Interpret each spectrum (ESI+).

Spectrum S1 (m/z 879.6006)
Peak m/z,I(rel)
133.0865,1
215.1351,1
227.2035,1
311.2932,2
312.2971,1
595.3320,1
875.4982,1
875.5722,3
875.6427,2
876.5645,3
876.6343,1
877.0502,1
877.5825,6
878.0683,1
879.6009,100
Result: Ion formula probably C44H88NaO15+. This ion alone may not settle the call. RT 7.8 min.

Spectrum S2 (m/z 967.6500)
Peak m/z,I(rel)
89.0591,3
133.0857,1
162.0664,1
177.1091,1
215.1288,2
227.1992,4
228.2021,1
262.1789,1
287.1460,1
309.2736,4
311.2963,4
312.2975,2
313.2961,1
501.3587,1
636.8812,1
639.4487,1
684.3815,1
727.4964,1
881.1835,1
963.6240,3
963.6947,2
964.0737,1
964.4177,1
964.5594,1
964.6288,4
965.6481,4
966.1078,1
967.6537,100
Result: Ion formula probably C48H96NaO17+. This ion alone may not settle the call. RT 7.8 min.

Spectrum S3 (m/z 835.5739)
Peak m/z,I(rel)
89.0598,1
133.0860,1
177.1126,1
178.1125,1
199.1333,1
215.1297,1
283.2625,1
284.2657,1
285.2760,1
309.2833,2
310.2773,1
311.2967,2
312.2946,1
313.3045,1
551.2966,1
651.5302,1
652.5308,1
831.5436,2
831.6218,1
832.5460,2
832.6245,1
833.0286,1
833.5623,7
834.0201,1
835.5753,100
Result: Ion formula probably C42H84NaO14+. This ion alone may not settle the call. RT 7.8 min.
